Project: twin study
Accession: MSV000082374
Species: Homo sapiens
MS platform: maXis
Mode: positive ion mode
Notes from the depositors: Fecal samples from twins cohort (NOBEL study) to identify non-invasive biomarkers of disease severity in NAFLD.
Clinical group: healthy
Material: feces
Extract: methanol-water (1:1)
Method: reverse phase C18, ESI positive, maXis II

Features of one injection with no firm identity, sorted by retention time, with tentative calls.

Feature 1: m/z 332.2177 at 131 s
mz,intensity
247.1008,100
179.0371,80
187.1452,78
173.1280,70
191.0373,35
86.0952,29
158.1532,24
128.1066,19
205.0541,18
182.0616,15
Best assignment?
Ion formula C15H30N3O5+; adduct and structure open. This scan alone may not settle the call.

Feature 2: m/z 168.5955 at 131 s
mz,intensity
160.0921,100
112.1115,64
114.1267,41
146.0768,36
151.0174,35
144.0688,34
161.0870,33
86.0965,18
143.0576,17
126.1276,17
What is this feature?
Unknown.

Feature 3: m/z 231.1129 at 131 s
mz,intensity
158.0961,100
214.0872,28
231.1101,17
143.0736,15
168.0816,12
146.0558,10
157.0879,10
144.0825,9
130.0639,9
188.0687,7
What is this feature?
[M+H]+ of C13H14N2O2, probably Tetrahydroharman-3-carboxylic acid, CC1NC(C(=O)O)Cc2c1[nH]c1ccccc21. Likely class: Harmala alkaloids. This scan alone may not settle the call. (p = 0.80).
Candidates for C13H14N2O2 [M+H]+, with the chance of each: Tetrahydroharman-3-carboxylic acid, CC1NC(C(=O)O)Cc2c1[nH]c1ccccc21 (0.80); none of these (0.20)
Annotated peaks: 130.0639 C9H8N+ indolylmethyl (quinolinium); 158.0961 C11H12N+; 231.1101 C13H15N2O2+ (precursor)

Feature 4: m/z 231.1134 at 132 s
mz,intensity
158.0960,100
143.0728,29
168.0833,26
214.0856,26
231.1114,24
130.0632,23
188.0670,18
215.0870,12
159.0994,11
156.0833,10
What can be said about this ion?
[M+H]+ of C13H14N2O2, probably Tetrahydroharman-3-carboxylic acid, CC1NC(C(=O)O)Cc2c1[nH]c1ccccc21. Likely class: Harmala alkaloids. (p = 0.83).
Candidates for C13H14N2O2 [M+H]+, with the chance of each: Tetrahydroharman-3-carboxylic acid, CC1NC(C(=O)O)Cc2c1[nH]c1ccccc21 (0.83); none of these (0.17)
Annotated peaks: 143.0728 C10H9N+•; 158.0960 C11H12N+; 214.0856 C13H12NO2+; 231.1114 C13H15N2O2+ (precursor)

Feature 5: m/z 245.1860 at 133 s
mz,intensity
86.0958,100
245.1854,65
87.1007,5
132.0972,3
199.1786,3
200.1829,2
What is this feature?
Tentatively H-Leu-Ile-OH, CCC(C)C(NC(=O)C(N)CC(C)C)C(=O)O or a related isomer (C12H24N2O3, [M+H]+). Likely class: Carboxylic acids and derivatives. (p = 0.52).
Candidates for C12H24N2O3 [M+H]+, with the chance of each: Isoleucylisoleucine, CCC(C)C(N)C(=O)NC(C(=O)O)C(C)CC (0.06); Leucylleucine, CC(C)CC(N)C(=O)NC(CC(C)C)C(=O)O (0.05); H-Leu-Ile-OH, CCC(C)C(NC(=O)C(N)CC(C)C)C(=O)O (0.05); H-Ile-Leu-OH, CCC(C)C(N)C(=O)NC(CC(C)C)C(=O)O (0.04); none of these (0.80)
Annotated peaks: 86.0958 C5H12N+; 245.1854 C12H25N2O3+ (precursor)

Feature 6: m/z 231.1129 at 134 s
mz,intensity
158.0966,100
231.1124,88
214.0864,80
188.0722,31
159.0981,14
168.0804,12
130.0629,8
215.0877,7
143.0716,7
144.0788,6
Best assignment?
[M+H]+ of C13H14N2O2, probably Tetrahydroharman-3-carboxylic acid, CC1NC(C(=O)O)Cc2c1[nH]c1ccccc21. Likely class: Harmala alkaloids. This scan alone may not settle the call. (p = 0.80).
Candidates for C13H14N2O2 [M+H]+, with the chance of each: Tetrahydroharman-3-carboxylic acid, CC1NC(C(=O)O)Cc2c1[nH]c1ccccc21 (0.80); none of these (0.20)
Annotated peaks: 158.0966 C11H12N+; 168.0804 C12H10N+; 214.0864 C13H12NO2+; 231.1124 C13H15N2O2+ (precursor)

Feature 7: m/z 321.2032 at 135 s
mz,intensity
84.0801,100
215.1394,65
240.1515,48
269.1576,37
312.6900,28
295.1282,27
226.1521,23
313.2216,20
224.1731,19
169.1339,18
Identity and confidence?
Fragments with one fitting formula: 84.0801 C5H10N+.

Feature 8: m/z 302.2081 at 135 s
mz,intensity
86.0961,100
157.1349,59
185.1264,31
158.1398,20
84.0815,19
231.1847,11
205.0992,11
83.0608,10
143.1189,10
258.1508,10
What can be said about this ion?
Ion formula C14H28N3O4+; adduct and structure open. This scan alone may not settle the call.

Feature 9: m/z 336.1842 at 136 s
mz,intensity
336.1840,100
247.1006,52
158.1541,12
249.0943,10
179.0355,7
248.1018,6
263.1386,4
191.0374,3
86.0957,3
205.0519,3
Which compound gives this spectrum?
Ion formula C18H27ClN3O+; adduct and structure open. This scan alone may not settle the call.

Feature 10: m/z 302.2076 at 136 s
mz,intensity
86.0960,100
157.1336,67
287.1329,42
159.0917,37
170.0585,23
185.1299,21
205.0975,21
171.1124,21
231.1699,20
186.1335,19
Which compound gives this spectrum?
Likely formula C14H27N3O4 ([M+H]+, ion C14H28N3O4+). This scan alone may not settle the call. (p = 0.80).
Candidates for C14H27N3O4 [M+H]+, with the chance of each: Ala-Ile-Val, CCC(C)C(NC(=O)C(C)N)C(=O)NC(C(=O)O)C(C)C (0.28); Ile-Ala-Val, CCC(C)C(N)C(=O)NC(C)C(=O)NC(C(=O)O)C(C)C (0.14); Leu-Ala-Val, CC(C)CC(N)C(=O)NC(C)C(=O)NC(C(=O)O)C(C)C (0.09); Ala-Leu-Val, CC(C)CC(NC(=O)C(C)N)C(=O)NC(C(=O)O)C(C)C (0.07); none of these (0.42)
Annotated peaks: 86.0960 C5H12N+; 157.1336 C8H17N2O+; 159.0917 C10H11N2+; 171.1124 C8H15N2O2+; 231.1699 C11H23N2O3+

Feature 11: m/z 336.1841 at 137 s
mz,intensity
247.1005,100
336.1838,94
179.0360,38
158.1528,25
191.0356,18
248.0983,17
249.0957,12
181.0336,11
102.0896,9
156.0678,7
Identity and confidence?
Ion formula C18H27ClN3O+; adduct and structure open. This scan alone may not settle the call.

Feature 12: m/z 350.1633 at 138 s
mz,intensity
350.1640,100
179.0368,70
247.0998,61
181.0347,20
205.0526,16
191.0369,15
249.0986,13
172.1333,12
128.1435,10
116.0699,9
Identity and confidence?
Fragments with one fitting formula: 128.1435 C8H18N+, 116.0699 C5H10NO2+.

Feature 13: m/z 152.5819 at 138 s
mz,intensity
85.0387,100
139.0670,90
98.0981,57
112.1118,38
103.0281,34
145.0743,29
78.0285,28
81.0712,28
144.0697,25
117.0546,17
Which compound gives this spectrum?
Unassigned.

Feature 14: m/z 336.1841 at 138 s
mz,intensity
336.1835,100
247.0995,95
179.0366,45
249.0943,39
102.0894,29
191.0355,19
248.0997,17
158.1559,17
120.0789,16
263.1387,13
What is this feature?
Tentatively Hydroxychloroquine, CCN(CCO)CCCC(C)Nc1ccnc2cc(Cl)ccc12 (C18H26ClN3O, [M+H]+). Likely class: Quinolines and derivatives. (p = 0.58).
Candidates for C18H26ClN3O [M+H]+, with the chance of each: Hydroxychloroquine, CCN(CCO)CCCC(C)Nc1ccnc2cc(Cl)ccc12 (0.58); CCN(CCO)CCCC(C)Nc1ccnc2ccc(Cl)cc12 (0.05); none of these (0.37)
Annotated peaks: 179.0366 C9H8ClN2+; 191.0355 C10H8ClN2+; 247.0995 C14H16ClN2+; 336.1835 C18H27ClN3O+ (precursor)

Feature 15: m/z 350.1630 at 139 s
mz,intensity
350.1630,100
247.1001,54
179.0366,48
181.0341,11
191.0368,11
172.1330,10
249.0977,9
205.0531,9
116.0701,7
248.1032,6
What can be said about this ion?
Fragments with one fitting formula: 172.1330 C9H18NO2+, 116.0701 C5H10NO2+.
